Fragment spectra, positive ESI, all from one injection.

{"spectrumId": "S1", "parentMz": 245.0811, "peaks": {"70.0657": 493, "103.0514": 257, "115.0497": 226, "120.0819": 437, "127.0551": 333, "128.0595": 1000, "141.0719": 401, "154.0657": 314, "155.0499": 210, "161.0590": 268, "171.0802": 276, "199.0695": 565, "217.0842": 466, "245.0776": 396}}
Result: Neutral losses: C2H2O3 to 171.0802. Fragments with one fitting formula: 127.0551 C10H7+, 115.0497 C4H7N2O2+, 70.0657 C4H8N+. Often a marker: 70.0657 (proline immonium); isomers are possible. Elutes at 16.1 min.

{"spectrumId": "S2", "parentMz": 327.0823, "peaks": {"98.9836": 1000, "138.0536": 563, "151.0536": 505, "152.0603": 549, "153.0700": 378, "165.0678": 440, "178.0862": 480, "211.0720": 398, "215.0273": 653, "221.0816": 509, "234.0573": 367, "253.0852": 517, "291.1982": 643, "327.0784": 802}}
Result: No annotation. Elutes at 16.1 min.

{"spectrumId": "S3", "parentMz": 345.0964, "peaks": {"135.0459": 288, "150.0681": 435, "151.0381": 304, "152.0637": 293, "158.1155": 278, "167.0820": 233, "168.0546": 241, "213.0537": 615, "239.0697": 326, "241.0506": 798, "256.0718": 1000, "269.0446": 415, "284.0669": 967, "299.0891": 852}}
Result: Neutral losses: C5H8O4 to 213.0537. Elutes at 16.1 min.

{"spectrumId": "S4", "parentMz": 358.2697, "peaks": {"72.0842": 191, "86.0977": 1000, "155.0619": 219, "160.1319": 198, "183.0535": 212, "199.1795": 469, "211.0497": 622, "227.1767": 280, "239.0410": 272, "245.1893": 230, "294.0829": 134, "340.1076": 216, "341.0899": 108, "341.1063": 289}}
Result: Tentative composition C18H36N3O4+. Elutes at 16.1 min.

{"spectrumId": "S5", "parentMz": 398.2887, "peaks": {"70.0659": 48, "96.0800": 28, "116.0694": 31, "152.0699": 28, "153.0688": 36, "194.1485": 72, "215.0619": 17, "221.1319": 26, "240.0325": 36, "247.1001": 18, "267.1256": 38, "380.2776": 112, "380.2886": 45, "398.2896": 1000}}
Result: Tentative composition C22H40NO5+. Elutes at 16.1 min.

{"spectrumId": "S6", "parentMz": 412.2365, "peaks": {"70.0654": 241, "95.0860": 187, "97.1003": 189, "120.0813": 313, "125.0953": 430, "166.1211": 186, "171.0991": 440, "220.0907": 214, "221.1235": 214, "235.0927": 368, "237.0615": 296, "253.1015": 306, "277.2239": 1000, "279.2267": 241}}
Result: Fragments with one fitting formula: 120.0813 C8H10N+, 97.1003 C7H13+, 95.0860 C7H11+, 70.0654 C4H8N+. Often a marker: 120.0813 (phenylalanine immonium), 70.0654 (proline immonium); isomers are possible. Elutes at 16.1 min.

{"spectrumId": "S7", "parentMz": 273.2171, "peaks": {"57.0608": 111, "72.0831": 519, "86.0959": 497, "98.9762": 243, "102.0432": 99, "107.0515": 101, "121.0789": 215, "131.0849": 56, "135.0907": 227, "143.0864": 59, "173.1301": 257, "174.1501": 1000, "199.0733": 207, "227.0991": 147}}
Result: Fragments with one fitting formula: 174.1501 C9H20NO2+, 86.0959 C5H12N+. Often a marker: 86.0959 (leucine or isoleucine immonium); isomers are possible. Elutes at 16.1 min.

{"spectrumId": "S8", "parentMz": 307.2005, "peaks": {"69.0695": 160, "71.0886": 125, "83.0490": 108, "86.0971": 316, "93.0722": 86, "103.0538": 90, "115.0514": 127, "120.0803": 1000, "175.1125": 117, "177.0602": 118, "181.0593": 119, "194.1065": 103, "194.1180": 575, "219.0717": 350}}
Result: C17H27N2O3+; most likely C17H26N2O3 as [M+H]+. No structure assigned. Class: Carboxylic acids and derivatives. Elutes at 16.1 min.
Candidates for C17H26N2O3 [M+H]+, with the chance of each: CCOC(=O)C(Cc1ccccc1)NC(=O)C(N)CC(C)C: 0.30; CC(=O)C(CC(C)C)NC(=O)C(O)C(N)Cc1ccccc1: 0.09; none of these: 0.61
Annotated peaks: m/z 194.1180 C11H16NO2+; m/z 194.1065 C10H14N2O2+•; m/z 175.1125 C12H15O+; m/z 120.0803 C8H10N+; m/z 115.0514 C4H7N2O2+; m/z 103.0538 C8H7+; m/z 86.0971 C5H12N+; m/z 83.0490 C5H7O+; m/z 69.0695 C5H9+

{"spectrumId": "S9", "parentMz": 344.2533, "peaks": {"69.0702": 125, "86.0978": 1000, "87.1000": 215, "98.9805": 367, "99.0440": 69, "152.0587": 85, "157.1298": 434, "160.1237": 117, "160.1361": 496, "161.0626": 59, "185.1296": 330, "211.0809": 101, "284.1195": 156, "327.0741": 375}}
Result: Tentative composition C20H35NNaO2+. Another ion of the same compound would help confirm this. Elutes at 16.1 min.

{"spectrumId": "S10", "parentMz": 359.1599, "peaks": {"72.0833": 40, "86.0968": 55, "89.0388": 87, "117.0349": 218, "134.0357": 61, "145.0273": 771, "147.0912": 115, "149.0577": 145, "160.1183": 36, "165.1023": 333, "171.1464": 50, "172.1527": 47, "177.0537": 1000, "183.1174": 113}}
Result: C19H23N2O5+; most likely C19H22N2O5 as [M+H]+. No structure assigned. Elutes at 16.1 min.
Annotated peaks: m/z 183.1174 C14H15+; m/z 177.0537 C10H9O3+; m/z 165.1023 C9H13N2O+; m/z 147.0912 C9H11N2+; m/z 89.0388 C7H5+; m/z 86.0968 C5H12N+

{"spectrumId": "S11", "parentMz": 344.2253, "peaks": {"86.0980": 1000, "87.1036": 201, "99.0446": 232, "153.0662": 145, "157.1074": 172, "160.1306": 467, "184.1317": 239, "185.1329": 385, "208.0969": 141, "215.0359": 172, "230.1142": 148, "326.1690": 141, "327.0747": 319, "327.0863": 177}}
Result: Tentative composition C17H31N2O5+. What was isolated is the M+1 isotope of that ion. Elutes at 16.1 min.

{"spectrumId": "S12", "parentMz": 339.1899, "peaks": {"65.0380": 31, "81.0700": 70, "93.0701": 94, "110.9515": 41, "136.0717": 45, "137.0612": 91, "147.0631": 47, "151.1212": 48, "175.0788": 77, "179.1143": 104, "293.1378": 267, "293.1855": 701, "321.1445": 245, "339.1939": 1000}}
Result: Neutral losses: CH2O2 to 293.1855. Fragments with one fitting formula: 93.0701 C7H9+, 81.0700 C6H9+. Elutes at 16.1 min.

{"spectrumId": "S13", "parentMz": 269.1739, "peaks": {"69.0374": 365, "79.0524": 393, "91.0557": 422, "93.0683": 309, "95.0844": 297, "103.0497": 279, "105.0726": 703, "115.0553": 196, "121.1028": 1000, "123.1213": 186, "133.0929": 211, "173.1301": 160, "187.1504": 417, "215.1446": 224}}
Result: No confident match or formula. Elutes at 16.2 min.

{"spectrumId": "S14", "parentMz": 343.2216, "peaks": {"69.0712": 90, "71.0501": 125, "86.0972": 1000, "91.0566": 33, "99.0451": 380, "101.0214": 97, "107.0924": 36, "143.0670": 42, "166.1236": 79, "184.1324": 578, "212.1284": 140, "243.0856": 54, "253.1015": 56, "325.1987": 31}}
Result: C17H31N2O5+; most likely C17H30N2O5 as [M+H]+. No structure assigned. Elutes at 16.2 min.
Annotated peaks: m/z 212.1284 C11H18NO3+; m/z 184.1324 C10H18NO2+; m/z 166.1236 C10H16NO+; m/z 99.0451 C5H7O2+; m/z 86.0972 C5H12N+; m/z 71.0501 C4H7O+

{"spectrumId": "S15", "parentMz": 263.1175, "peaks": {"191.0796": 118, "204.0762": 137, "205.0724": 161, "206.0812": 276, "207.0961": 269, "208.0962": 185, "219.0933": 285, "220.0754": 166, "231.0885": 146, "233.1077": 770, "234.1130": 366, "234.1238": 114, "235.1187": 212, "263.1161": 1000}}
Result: Neutral losses: CH2O to 233.1077. Elutes at 16.2 min.

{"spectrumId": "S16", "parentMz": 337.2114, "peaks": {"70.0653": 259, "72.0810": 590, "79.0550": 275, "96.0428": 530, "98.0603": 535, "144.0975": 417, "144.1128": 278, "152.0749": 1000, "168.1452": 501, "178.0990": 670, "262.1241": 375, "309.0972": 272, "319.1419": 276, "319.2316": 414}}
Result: Fragments with one fitting formula: 144.1128 C6H14N3O+, 79.0550 C6H7+, 72.0810 C4H10N+, 70.0653 C4H8N+. Often a marker: 70.0653 (proline immonium); isomers are possible. Elutes at 16.2 min.

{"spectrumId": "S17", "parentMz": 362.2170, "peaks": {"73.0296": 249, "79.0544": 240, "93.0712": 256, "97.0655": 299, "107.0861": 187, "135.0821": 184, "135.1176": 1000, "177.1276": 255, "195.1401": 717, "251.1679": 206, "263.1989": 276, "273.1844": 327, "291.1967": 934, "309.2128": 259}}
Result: Fragments with one fitting formula: 135.1176 C10H15+, 107.0861 C8H11+, 97.0655 C6H9O+, 79.0544 C6H7+, 73.0296 C3H5O2+. Elutes at 16.2 min.

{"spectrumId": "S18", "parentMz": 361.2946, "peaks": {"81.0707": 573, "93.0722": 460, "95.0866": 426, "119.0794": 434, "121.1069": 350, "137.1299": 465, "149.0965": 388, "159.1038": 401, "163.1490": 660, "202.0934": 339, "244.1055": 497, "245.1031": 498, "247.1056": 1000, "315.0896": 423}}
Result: Fragments with one fitting formula: 163.1490 C12H19+, 95.0866 C7H11+, 81.0707 C6H9+. Elutes at 16.2 min.

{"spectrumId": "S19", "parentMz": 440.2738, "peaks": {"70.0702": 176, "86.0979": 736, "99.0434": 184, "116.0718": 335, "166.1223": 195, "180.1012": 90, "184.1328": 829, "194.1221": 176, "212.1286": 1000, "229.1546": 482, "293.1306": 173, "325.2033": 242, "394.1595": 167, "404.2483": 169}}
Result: Tentative composition C22H38N3O6+. Elutes at 16.2 min.
Annotated peaks: m/z 325.2033 C18H29O5+; m/z 229.1546 C11H21N2O3+; m/z 212.1286 C11H18NO3+; m/z 184.1328 C10H18NO2+; m/z 180.1012 C10H14NO2+; m/z 166.1223 C10H16NO+; m/z 116.0718 C5H10NO2+; m/z 99.0434 C5H7O2+

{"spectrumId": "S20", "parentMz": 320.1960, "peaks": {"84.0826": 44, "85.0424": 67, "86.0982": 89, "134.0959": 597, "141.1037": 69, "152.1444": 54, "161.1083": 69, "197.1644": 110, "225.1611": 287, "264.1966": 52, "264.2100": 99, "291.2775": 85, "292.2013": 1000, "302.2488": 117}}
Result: Tentative composition C17H26N3O3+. Elutes at 16.2 min.
Annotated peaks: m/z 292.2013 C16H26N3O2+ (CO lost); m/z 264.1966 C16H26NO2+ (CN2O lost); m/z 225.1611 C12H21N2O2+ (C5H5NO lost); m/z 197.1644 C11H21N2O+; m/z 161.1083 C10H13N2+; m/z 152.1444 C10H18N+; m/z 134.0959 C9H12N+

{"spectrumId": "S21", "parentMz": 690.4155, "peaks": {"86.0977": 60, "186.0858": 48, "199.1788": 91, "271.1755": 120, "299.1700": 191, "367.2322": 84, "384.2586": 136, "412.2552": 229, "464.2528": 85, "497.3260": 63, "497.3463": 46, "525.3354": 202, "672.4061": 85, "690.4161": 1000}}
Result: Neutral losses: H2O to 672.4061. Fragments with one fitting formula: 86.0977 C5H12N+. Often a marker: 86.0977 (leucine or isoleucine immonium); isomers are possible. Elutes at 16.2 min.

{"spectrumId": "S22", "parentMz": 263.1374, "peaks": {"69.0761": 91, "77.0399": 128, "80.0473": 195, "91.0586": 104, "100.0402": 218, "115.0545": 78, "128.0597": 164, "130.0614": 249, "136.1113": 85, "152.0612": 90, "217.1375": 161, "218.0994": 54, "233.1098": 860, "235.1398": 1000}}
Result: Fragments with one fitting formula: 115.0545 C9H7+, 100.0402 C4H6NO2+. Elutes at 16.3 min.

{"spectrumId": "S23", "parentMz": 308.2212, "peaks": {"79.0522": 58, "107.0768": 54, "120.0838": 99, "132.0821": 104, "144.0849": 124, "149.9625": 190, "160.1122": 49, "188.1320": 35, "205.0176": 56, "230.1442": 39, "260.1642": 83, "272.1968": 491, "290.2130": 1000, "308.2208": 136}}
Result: Tentative composition C18H30NO3+. The call may need more than this one scan. Elutes at 16.3 min.
Annotated peaks: m/z 308.2208 C18H30NO3+ precursor; m/z 290.2130 C18H28NO2+ (H2O lost); m/z 260.1642 C16H22NO2+ (C2H8O lost); m/z 160.1122 C11H14N+; m/z 132.0821 C9H10N+

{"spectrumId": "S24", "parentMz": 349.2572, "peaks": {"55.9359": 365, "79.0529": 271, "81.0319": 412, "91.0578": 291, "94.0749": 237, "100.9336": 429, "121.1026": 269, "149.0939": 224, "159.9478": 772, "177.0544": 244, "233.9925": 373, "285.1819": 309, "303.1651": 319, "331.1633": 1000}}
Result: No annotation. Elutes at 16.3 min.

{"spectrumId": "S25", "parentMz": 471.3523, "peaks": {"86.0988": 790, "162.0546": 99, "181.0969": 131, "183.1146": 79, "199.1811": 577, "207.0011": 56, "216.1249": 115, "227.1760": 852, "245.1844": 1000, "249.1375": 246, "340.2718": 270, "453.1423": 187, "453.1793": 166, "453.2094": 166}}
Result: C24H47N4O5+; most likely C24H46N4O5 as [M+H]+. No structure assigned. Elutes at 16.3 min.

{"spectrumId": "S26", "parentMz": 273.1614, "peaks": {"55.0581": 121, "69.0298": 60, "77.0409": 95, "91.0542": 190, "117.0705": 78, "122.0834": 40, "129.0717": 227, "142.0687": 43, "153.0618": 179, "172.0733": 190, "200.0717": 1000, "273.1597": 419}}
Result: Fragments with one fitting formula: 117.0705 C9H9+, 91.0542 C7H7+. Often a marker: 91.0542 (benzyl or tropylium); isomers are possible. Elutes at 16.3 min.

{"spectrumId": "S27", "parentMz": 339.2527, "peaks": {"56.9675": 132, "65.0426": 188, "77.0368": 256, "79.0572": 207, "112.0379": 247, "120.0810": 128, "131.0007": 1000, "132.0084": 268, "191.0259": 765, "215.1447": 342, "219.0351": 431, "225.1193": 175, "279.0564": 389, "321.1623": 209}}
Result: Fragments with one fitting formula: 120.0810 C8H10N+. Elutes at 16.3 min.

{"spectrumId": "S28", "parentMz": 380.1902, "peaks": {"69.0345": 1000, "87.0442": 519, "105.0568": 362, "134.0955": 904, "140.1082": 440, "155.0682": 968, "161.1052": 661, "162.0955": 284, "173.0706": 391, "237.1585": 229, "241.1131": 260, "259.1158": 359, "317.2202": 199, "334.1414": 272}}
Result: Fragments with one fitting formula: 140.1082 C8H14NO+, 87.0442 C4H7O2+, 69.0345 C4H5O+. Elutes at 16.3 min.

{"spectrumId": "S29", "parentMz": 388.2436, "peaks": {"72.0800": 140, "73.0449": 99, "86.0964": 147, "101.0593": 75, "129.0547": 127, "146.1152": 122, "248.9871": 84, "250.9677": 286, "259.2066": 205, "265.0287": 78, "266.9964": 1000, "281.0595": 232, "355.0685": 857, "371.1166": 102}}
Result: Likely siloxane background ion. Elutes at 16.3 min.

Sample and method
Source given for the study: vinegar
Mass spectrometer: Agilent 5977B,  TripleTOF5600
Material: commercial vinegar
Data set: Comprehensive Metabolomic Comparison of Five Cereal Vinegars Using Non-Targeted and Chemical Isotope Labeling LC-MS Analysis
Keywords: GC-MS, LC-MS
